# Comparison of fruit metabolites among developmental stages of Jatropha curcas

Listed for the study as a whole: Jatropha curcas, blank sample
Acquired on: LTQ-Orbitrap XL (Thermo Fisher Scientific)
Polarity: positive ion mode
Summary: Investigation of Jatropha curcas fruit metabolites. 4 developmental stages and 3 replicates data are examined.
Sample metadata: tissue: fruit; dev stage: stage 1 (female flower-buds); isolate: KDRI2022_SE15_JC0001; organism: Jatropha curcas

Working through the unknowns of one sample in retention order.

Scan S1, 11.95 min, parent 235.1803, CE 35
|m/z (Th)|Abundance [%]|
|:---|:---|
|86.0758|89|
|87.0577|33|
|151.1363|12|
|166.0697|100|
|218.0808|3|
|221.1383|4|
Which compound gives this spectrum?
Ion formula probably C14H23N2O+. This scan alone may not settle the call. Much of the strong signal is not assigned to this ion.

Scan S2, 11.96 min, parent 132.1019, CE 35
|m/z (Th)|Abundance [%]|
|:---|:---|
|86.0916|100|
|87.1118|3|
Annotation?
Ion formula C6H14NO2+; adduct and structure open. Much of the strong signal is not assigned to this ion.

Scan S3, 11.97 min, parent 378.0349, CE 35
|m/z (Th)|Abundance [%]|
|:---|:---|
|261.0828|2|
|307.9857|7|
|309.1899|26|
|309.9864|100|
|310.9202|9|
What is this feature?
Likely inorganic or metal-containing ion. This scan alone may not settle the call.

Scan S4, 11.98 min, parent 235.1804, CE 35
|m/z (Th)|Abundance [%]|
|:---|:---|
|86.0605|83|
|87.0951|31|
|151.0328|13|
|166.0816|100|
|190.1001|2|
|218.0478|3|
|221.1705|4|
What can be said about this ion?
Ion formula probably C14H23N2O+. This scan alone may not settle the call. Much of the strong signal is not assigned to this ion.

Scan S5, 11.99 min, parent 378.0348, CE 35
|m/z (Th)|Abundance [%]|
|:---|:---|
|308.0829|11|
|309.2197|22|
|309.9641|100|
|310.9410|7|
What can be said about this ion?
Likely inorganic or metal-containing ion. This scan alone may not settle the call.

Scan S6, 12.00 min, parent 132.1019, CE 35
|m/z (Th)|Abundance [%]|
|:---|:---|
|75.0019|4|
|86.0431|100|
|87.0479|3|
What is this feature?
Ion formula probably C6H14NO2+. Much of the strong signal is not assigned to this ion.

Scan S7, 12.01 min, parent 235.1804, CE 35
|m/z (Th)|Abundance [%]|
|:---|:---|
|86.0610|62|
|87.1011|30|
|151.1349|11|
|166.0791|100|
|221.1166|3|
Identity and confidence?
Ion formula probably C14H23N2O+. This scan alone may not settle the call. Much of the strong signal is not assigned to this ion.

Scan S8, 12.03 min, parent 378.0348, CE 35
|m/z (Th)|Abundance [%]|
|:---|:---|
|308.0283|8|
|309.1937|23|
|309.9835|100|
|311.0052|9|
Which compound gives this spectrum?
Likely inorganic or metal-containing ion. This scan alone may not settle the call.

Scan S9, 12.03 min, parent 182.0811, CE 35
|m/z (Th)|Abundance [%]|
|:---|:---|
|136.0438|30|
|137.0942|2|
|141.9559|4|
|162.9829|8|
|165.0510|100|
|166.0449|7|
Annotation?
Ion formula probably C9H12NO3+. This scan alone may not settle the call.

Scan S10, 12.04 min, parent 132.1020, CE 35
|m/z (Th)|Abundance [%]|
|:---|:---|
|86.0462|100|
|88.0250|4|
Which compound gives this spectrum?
Ion formula probably C6H14NO2+. Much of the strong signal is not assigned to this ion.

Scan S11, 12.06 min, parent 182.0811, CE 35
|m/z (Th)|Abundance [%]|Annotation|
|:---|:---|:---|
|136.0476|29||
|137.1127|2||
|142.0620|3||
|163.0039|5||
|165.0557|100|C9H9O3+ (NH3 lost)|
|166.0025|8||
What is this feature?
Ion formula probably C9H12NO3+. This scan alone may not settle the call.
Candidates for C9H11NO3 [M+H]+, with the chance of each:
Tyrosine, NC(Cc1ccc(O)cc1)C(=O)O, p=11%
other, p=89%

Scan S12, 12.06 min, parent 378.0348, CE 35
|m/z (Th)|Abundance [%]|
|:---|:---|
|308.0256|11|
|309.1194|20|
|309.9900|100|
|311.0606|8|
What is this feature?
Likely inorganic or metal-containing ion. This scan alone may not settle the call.

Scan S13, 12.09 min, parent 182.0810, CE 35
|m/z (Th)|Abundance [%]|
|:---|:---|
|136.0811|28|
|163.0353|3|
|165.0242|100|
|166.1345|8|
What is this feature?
Ion formula probably C9H12NO3+. This scan alone may not settle the call. Much of the strong signal is not assigned to this ion.

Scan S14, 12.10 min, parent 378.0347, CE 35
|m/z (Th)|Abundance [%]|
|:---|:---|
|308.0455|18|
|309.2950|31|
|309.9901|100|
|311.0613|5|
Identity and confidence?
Likely inorganic or metal-containing ion. This scan alone may not settle the call.

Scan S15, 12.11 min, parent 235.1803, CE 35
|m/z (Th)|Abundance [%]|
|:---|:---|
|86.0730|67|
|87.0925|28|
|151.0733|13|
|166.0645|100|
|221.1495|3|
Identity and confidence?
Ion formula probably C14H23N2O+. This scan alone may not settle the call. Much of the strong signal is not assigned to this ion.

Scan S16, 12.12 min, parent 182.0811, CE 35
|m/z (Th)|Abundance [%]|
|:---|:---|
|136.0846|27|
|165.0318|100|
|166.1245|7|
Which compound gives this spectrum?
Ion formula probably C9H12NO3+. This scan alone may not settle the call. Much of the strong signal is not assigned to this ion.

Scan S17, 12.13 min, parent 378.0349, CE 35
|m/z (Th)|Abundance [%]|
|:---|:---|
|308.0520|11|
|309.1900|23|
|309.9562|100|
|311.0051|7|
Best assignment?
Likely inorganic or metal-containing ion. This scan alone may not settle the call.

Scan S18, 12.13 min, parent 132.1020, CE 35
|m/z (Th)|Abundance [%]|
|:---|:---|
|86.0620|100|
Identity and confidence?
Ion formula C6H14NO2+; adduct and structure open. Much of the strong signal is not assigned to this ion.

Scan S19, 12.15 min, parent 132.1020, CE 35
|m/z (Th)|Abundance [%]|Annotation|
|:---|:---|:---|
|86.0973|100|C5H12N+ (CH2O2 lost)|
Identity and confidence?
Ion formula C6H14NO2+; adduct and structure open. This scan alone may not settle the call.
Candidates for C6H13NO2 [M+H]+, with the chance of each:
Isoleucine, CCC(C)C(N)C(=O)O, p=23%
Leucine, CC(C)CC(N)C(=O)O, p=6%
other, p=71%

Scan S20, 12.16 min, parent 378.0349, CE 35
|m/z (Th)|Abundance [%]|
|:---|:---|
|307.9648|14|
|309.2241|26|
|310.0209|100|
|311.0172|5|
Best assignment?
Likely inorganic or metal-containing ion. This scan alone may not settle the call.

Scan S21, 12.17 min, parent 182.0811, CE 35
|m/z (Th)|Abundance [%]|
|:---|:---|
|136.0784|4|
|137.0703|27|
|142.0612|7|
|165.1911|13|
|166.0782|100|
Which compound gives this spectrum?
Ion formula probably C9H12NO3+. This scan alone may not settle the call. Much of the strong signal is not assigned to this ion.

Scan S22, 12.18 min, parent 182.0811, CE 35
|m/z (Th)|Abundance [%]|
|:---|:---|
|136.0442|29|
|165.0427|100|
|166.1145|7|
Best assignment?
Ion formula probably C9H12NO3+.

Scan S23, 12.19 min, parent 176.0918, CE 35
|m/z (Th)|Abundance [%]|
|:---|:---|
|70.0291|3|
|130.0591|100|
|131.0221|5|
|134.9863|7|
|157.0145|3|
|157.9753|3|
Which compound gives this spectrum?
Ion formula C7H14NO4+; adduct and structure open. This scan alone may not settle the call. Much of the strong signal is not assigned to this ion.

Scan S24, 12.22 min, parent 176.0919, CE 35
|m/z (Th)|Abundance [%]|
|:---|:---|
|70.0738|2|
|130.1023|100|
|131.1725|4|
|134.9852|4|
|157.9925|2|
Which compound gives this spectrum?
Ion formula C7H14NO4+; adduct and structure open. This scan alone may not settle the call. Much of the strong signal is not assigned to this ion.

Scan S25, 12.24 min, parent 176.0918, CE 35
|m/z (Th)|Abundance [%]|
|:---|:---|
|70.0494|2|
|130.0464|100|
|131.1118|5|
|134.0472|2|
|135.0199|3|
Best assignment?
Ion formula probably C7H14NO4+. This scan alone may not settle the call. Much of the strong signal is not assigned to this ion.

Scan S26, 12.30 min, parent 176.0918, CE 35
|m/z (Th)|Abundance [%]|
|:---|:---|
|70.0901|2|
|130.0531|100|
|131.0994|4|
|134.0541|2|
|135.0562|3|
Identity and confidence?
Ion formula probably C7H14NO4+. This scan alone may not settle the call. Much of the strong signal is not assigned to this ion.

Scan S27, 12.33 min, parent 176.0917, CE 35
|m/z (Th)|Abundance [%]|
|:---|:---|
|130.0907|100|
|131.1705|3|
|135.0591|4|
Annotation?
Ion formula probably C7H14NO4+. Much of the strong signal is not assigned to this ion.

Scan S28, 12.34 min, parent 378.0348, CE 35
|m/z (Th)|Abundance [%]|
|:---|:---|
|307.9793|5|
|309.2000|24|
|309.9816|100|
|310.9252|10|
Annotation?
Likely inorganic or metal-containing ion.

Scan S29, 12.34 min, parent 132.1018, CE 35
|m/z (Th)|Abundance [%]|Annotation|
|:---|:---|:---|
|86.0846|21||
|87.0453|100|C4H7O2+ (C2H7N lost)|
|89.0539|3||
|104.9928|6||
|112.1256|2||
|115.0217|2||
Annotation?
Ion formula probably C6H14NO2+.
